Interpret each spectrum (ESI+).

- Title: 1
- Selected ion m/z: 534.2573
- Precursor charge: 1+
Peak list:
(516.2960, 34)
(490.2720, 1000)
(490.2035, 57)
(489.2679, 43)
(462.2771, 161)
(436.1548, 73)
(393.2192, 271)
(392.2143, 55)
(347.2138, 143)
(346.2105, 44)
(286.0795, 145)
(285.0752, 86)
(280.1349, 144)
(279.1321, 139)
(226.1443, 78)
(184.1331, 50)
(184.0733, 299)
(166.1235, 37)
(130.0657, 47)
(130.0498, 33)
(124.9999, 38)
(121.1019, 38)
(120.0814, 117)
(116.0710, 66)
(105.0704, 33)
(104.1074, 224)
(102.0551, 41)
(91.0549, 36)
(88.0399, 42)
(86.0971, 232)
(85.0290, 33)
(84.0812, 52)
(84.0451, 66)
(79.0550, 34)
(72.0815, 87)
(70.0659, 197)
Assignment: Small ions: 120.0814 C8H10N+, 116.0710 C5H10NO2+, 104.1074 C5H14NO+, 86.0971 C5H12N+, 84.0812 C5H10N+, 84.0451 C4H6NO+. Possible markers: 104.1074 (choline). No formula scored well. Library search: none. Retention time: 9.4 min.

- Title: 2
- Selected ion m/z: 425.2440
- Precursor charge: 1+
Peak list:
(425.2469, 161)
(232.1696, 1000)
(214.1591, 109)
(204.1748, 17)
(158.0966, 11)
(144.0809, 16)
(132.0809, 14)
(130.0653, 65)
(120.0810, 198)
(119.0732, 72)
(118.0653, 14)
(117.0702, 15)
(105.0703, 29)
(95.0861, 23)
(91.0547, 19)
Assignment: Ranked ion formulas (unconfirmed): C25H33N2O4+, score 0.52. Top candidate: [M+H]+ of C25H32N2O4. Assuming C25H33N2O4+: peaks explained: 232.1696 C15H22NO+, 214.1591 C15H20N+, 130.0653 C9H8N+, 120.0810 C8H10N+. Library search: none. Retention time: 9.5 min.

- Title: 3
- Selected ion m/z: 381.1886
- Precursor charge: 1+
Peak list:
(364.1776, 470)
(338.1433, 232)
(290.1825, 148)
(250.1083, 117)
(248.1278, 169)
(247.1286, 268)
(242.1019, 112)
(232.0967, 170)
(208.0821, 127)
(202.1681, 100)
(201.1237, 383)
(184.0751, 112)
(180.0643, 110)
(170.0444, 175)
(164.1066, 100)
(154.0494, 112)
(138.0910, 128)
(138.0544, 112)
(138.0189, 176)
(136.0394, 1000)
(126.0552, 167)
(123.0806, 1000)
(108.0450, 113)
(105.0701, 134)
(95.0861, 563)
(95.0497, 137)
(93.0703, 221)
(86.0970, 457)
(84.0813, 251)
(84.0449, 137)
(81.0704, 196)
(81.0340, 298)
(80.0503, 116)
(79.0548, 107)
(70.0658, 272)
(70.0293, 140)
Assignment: Small ions: 126.0552 C6H8NO2+, 123.0806 C8H11O+, 108.0450 C6H6NO+, 105.0701 C8H9+, 95.0861 C7H11+, 95.0497 C6H7O+, 93.0703 C7H9+, 86.0970 C5H12N+, 84.0813 C5H10N+, 84.0449 C4H6NO+, 81.0704 C6H9+, 81.0340 C5H5O+, 79.0548 C6H7+, 70.0293 C3H4NO+. Possible markers: 84.0813 (lysine or pipecolate immonium). No formula scored well. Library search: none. Retention time: 9.5 min.

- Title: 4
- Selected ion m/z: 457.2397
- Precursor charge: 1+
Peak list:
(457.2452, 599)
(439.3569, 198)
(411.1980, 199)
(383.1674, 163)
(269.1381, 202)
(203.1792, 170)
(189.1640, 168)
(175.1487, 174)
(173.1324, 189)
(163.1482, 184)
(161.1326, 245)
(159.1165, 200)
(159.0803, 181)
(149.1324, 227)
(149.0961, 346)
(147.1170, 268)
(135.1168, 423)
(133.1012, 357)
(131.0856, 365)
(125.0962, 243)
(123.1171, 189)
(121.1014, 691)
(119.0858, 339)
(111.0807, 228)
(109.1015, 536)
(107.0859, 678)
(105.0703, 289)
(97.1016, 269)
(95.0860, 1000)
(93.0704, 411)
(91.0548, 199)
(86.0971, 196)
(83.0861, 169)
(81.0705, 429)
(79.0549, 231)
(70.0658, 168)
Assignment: Neutral losses: C2H6O to 411.1980. Small ions: 173.1324 C13H17+, 163.1482 C12H19+, 161.1326 C12H17+, 159.0803 C11H11O+, 149.1324 C11H17+, 149.0961 C10H13O+, 147.1170 C11H15+, 135.1168 C10H15+, 133.1012 C10H13+, 131.0856 C10H11+, 125.0962 C8H13O+, 123.1171 C9H15+, 121.1014 C9H13+, 119.0858 C9H11+, 111.0807 C7H11O+, 109.1015 C8H13+, 107.0859 C8H11+, 105.0703 C8H9+, 97.1016 C7H13+, 95.0860 C7H11+, 93.0704 C7H9+, 91.0548 C7H7+, 86.0971 C5H12N+, 83.0861 C6H11+, 81.0705 C6H9+, 79.0549 C6H7+, 70.0658 C4H8N+. Possible markers: 91.0548 (benzyl or tropylium), 86.0971 (leucine or isoleucine immonium), 70.0658 (proline immonium). Ranked ion formulas (unconfirmed): C18H37N2O11+, score 0.10. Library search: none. Retention time: 9.5 min.

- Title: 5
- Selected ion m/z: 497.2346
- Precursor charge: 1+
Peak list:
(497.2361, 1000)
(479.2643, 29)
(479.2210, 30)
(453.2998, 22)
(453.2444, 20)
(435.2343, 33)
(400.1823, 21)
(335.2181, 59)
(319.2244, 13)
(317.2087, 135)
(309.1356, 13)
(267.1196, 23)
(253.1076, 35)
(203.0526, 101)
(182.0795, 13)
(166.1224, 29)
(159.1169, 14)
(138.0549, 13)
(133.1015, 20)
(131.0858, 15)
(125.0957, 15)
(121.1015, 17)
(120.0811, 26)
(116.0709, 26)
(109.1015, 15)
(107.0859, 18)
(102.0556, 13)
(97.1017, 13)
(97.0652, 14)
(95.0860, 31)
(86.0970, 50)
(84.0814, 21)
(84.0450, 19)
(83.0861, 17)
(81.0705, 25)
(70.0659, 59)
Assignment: Small ions: 159.1169 C12H15+, 138.0549 C7H8NO2+, 133.1015 C10H13+, 131.0858 C10H11+, 121.1015 C9H13+, 120.0811 C8H10N+, 116.0709 C5H10NO2+, 109.1015 C8H13+, 107.0859 C8H11+, 102.0556 C4H8NO2+, 97.1017 C7H13+, 97.0652 C6H9O+, 95.0860 C7H11+, 86.0970 C5H12N+, 84.0814 C5H10N+, 84.0450 C4H6NO+, 83.0861 C6H11+, 81.0705 C6H9+. Possible markers: 120.0811 (phenylalanine immonium), 86.0970 (leucine or isoleucine immonium), 84.0814 (lysine or pipecolate immonium). No formula scored well. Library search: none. Retention time: 9.5 min.

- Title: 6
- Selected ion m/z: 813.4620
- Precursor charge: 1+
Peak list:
(458.3715, 556)
(457.3671, 228)
(440.3605, 594)
(439.3568, 299) C30H47O2+
(422.3499, 349)
(421.3466, 173) C30H45O+
(219.1745, 124) C15H23O+
(203.1801, 164) C15H23+
(201.1636, 151) C15H21+
(189.1639, 209) C14H21+
(177.1642, 129) C13H21+
(175.1481, 144) C13H19+
(163.0601, 179) C6H11O5+
(161.1328, 195) C12H17+
(159.1169, 179) C12H15+
(159.0294, 136) C6H7O5+
(149.1325, 278) C11H17+
(147.1168, 174) C11H15+
(145.1013, 132) C11H13+
(142.0217, 176)
(141.0182, 1000) C6H5O4+
(135.1169, 276) C10H15+
(133.1013, 204) C10H13+
(127.0391, 158) C6H7O3+
(121.1013, 272) C9H13+
(119.0857, 209) C9H11+
(109.1015, 387) C8H13+
(107.0860, 305) C8H11+
(105.0702, 151) C8H9+
(97.0288, 179) C5H5O2+
(95.0860, 480) C7H11+
(95.0133, 176) C5H3O2+
(93.0703, 169) C7H9+
(91.0395, 218) C3H7O3+
(85.0290, 334) C4H5O2+
(81.0705, 227) C6H9+
Assignment: [M+H]+ of C42H68O15; a weak lead is Kudzusaponin SA1, CC1(C)CC2C3=CCC4C5(C)CCC(OC6OC(C(=O)O)C(O)C(O)C6OC6OC(CO)C(O)C(O)C6O)C(C)(CO)C5CCC4(C)C3(C)CCC2(C)C(O)C1O or something close to it. Retention time: 9.6 min.

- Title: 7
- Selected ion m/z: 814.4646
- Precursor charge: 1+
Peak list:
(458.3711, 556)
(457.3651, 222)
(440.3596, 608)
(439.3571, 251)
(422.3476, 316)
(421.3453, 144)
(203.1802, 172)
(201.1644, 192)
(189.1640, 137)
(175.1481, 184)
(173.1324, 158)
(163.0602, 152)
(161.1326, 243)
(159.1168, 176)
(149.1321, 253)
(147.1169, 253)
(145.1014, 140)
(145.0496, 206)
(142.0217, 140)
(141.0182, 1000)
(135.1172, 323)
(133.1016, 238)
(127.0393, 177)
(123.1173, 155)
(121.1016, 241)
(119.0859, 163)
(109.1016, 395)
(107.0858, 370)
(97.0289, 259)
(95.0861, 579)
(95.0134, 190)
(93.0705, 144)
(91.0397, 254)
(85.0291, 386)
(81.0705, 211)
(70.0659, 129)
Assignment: Small ions: 173.1324 C13H17+, 163.0602 C6H11O5+, 161.1326 C12H17+, 159.1168 C12H15+, 147.1169 C11H15+, 145.1014 C11H13+, 135.1172 C10H15+, 133.1016 C10H13+, 127.0393 C6H7O3+, 123.1173 C9H15+, 121.1016 C9H13+, 119.0859 C9H11+, 109.1016 C8H13+, 107.0858 C8H11+, 97.0289 C5H5O2+, 95.0861 C7H11+, 95.0134 C5H3O2+, 93.0705 C7H9+, 91.0397 C3H7O3+, 85.0291 C4H5O2+, 81.0705 C6H9+. Possible markers: 163.0602 (hexose oxonium). No formula scored well. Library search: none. Retention time: 9.7 min.

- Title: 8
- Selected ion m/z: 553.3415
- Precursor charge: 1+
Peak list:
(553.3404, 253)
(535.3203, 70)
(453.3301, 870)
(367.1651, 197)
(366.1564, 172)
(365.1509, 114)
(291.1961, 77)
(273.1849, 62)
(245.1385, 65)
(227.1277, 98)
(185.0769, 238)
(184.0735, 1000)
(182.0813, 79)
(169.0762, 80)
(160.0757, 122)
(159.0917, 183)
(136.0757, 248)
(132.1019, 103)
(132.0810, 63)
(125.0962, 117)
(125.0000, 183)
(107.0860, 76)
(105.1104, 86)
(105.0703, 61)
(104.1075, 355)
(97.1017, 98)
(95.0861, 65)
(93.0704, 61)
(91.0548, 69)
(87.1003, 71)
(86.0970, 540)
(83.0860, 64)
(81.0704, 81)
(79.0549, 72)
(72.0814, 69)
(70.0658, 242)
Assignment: Small ions: 160.0757 C10H10NO+, 159.0917 C10H11N2+, 136.0757 C8H10NO+, 132.1019 C6H14NO2+, 132.0810 C9H10N+, 125.0962 C8H13O+, 107.0860 C8H11+, 105.0703 C8H9+, 104.1075 C5H14NO+, 97.1017 C7H13+, 95.0861 C7H11+, 93.0704 C7H9+, 91.0548 C7H7+, 86.0970 C5H12N+, 83.0860 C6H11+, 81.0704 C6H9+, 79.0549 C6H7+, 72.0814 C4H10N+. Possible markers: 159.0917 (tryptophan immonium), 136.0757 (tyrosine immonium), 104.1075 (choline). No formula scored well. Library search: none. Retention time: 9.8 min.

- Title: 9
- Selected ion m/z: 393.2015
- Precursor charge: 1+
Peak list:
(375.2188, 40)
(347.1970, 72) C19H27N2O4+ loss of CH2O2
(333.1805, 302)
(309.1209, 907) C15H19NO6+•
(291.1102, 208) C15H17NO5+•
(287.1770, 101) C17H23N2O2+
(276.1599, 52) C16H22NO3+
(246.0783, 65)
(234.1134, 43) C13H16NO3+
(200.1282, 995) C10H18NO3+
(200.0724, 104)
(182.1178, 1000) C10H16NO2+
(166.0863, 443) C9H12NO2+
(156.1385, 399) C9H18NO+
(155.0105, 317)
(140.1072, 457) C8H14NO+
(138.1286, 57) C9H16N+
(130.1235, 90) C7H16NO+
(120.0811, 669) C8H10N+
(119.0861, 45) C9H11+
(109.1018, 60) C8H13+
(107.0863, 56) C8H11+
(105.0708, 45) C8H9+
(99.0810, 40) C6H11O+
(98.9847, 152)
(95.0860, 483) C7H11+
(93.0707, 58) C7H9+
(91.0551, 90) C7H7+
(86.0971, 117) C5H12N+
(84.0452, 87) C4H6NO+
(83.0865, 39)
(81.0708, 98) C6H9+
(79.0550, 41) C6H7+
(71.0863, 105) C5H11+
(70.0660, 86) C4H8N+
(70.0296, 43) C3H4NO+
Assignment: C20H29N2O6+; most likely C20H28N2O6 as [M+H]+. No structure assigned. Class: Carboxylic acids and derivatives. Retention time: 9.8 min.

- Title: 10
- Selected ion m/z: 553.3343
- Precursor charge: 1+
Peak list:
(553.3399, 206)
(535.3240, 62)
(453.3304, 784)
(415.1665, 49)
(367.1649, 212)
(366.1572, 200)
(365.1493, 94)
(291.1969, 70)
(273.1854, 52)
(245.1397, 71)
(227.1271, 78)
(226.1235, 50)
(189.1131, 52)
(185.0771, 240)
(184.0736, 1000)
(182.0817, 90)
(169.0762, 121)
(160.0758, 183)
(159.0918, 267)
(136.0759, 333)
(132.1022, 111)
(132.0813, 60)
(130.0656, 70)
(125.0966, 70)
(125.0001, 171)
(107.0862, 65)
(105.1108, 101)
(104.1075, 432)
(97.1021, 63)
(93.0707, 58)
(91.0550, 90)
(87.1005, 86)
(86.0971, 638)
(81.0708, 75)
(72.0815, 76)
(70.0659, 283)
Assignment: Small ions: 159.0918 C10H11N2+, 136.0759 C8H10NO+, 132.1022 C6H14NO2+, 132.0813 C9H10N+, 130.0656 C9H8N+, 125.0966 C8H13O+, 107.0862 C8H11+, 104.1075 C5H14NO+, 86.0971 C5H12N+. Possible markers: 159.0918 (tryptophan immonium), 136.0759 (tyrosine immonium), 104.1075 (choline). No formula scored well. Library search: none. Retention time: 9.8 min.

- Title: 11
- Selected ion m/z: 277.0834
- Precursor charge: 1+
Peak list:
(277.0834, 125) C16H14NaO3+ (precursor)
(259.2052, 41)
(235.0369, 36)
(193.0261, 29)
(165.0911, 546)
(149.1325, 71)
(147.1167, 35)
(147.0805, 149) C10H11O+
(145.1010, 23)
(141.0545, 24)
(137.0961, 125)
(135.1169, 119)
(133.1012, 40)
(123.0806, 302) C8H11O+
(123.0443, 66) C7H7O2+
(121.1014, 180)
(121.0650, 57) C8H9O+
(119.0858, 582) C9H11+
(117.0702, 77) C9H9+
(113.0001, 1000)
(109.1015, 131)
(109.0651, 37)
(107.0859, 128) C8H11+
(105.0702, 184) C8H9+
(105.0340, 23)
(103.0546, 26)
(95.0860, 215)
(95.0496, 144) C6H7O+
(93.0704, 651) C7H9+
(91.0547, 420) C7H7+
(85.0654, 25)
(83.0862, 25)
(83.0498, 34)
(81.0705, 146) C6H9+
(81.0341, 32)
(79.0549, 368) C6H7+
Assignment: Best ion formula, uncertain: C16H14NaO3+. Another ion of the same compound would help confirm this. Retention time: 9.8 min.

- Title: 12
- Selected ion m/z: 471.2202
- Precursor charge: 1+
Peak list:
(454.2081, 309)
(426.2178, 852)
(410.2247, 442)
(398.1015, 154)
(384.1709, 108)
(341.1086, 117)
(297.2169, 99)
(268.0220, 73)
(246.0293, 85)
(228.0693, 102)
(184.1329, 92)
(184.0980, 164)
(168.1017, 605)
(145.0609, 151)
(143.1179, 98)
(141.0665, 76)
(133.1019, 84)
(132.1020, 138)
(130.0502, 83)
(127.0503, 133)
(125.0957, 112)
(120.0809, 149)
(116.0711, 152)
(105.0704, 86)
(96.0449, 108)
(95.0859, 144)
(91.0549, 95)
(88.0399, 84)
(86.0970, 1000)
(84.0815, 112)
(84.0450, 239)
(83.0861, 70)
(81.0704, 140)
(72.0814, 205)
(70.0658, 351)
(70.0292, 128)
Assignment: Small ions: 145.0609 C5H9N2O3+, 143.1179 C7H15N2O+, 141.0665 C6H9N2O2+, 133.1019 C10H13+, 132.1020 C6H14NO2+, 130.0502 C5H8NO3+, 127.0503 C5H7N2O2+, 120.0809 C8H10N+, 116.0711 C5H10NO2+, 105.0704 C8H9+, 96.0449 C5H6NO+, 95.0859 C7H11+, 91.0549 C7H7+, 88.0399 C3H6NO2+, 86.0970 C5H12N+, 84.0815 C5H10N+, 84.0450 C4H6NO+, 83.0861 C6H11+, 81.0704 C6H9+, 72.0814 C4H10N+, 70.0292 C3H4NO+. Possible markers: 86.0970 (leucine or isoleucine immonium), 84.0450 (glutamate or glutamine fragment). No formula scored well. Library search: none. Retention time: 9.8 min.

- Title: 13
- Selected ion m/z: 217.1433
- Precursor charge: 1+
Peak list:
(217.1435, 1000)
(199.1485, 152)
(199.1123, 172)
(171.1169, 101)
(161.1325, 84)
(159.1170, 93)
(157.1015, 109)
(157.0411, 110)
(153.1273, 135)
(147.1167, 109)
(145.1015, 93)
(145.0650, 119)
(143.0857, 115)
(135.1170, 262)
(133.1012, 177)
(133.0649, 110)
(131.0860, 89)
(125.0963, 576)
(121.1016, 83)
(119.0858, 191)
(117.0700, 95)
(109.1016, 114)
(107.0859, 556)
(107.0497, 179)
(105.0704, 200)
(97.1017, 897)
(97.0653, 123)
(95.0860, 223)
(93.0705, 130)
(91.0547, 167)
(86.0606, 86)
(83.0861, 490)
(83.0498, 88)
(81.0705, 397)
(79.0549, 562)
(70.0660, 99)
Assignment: Neutral losses: CH2O2 + H2O to 153.1273. Small ions: 153.1273 C10H17O+, 125.0963 C8H13O+, 109.1016 C8H13+, 97.1017 C7H13+, 97.0653 C6H9O+, 95.0860 C7H11+, 83.0861 C6H11+, 83.0498 C5H7O+, 81.0705 C6H9+. No formula scored well. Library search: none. Retention time: 9.8 min.

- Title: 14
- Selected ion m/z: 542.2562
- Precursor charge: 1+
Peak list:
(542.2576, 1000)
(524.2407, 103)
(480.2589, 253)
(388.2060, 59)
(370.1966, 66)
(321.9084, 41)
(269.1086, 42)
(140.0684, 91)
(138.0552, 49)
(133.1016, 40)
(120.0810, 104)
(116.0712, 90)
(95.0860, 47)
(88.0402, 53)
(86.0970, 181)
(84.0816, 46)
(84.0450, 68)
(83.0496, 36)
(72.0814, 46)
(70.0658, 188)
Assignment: Small ions: 138.0552 C7H8NO2+, 133.1016 C10H13+, 120.0810 C8H10N+, 116.0712 C5H10NO2+, 95.0860 C7H11+, 86.0970 C5H12N+, 84.0450 C4H6NO+, 83.0496 C5H7O+, 72.0814 C4H10N+. Possible markers: 120.0810 (phenylalanine immonium), 86.0970 (leucine or isoleucine immonium), 84.0450 (glutamate or glutamine fragment). No formula scored well. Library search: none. Retention time: 9.8 min.

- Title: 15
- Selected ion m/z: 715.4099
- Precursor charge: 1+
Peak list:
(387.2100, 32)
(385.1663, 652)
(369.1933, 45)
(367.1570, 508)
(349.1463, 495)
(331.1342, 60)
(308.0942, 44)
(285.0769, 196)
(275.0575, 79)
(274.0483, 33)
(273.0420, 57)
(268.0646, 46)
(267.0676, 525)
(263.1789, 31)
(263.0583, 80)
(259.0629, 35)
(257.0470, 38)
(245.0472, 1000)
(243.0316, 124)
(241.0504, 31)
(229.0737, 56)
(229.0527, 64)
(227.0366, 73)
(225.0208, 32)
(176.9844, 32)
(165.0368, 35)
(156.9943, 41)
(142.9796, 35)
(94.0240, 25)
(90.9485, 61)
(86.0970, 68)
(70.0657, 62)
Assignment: Small ions: 86.0970 C5H12N+, 70.0657 C4H8N+. No formula scored well. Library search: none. Retention time: 9.9 min.

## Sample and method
Source: Streptomyces clavuligerus
Acquired on: Q Exactive
Study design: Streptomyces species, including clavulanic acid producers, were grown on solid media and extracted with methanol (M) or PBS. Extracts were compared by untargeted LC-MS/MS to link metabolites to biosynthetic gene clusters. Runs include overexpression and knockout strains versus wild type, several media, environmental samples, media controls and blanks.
Genotype: wild type
Extract: PBS
Medium: SY
Data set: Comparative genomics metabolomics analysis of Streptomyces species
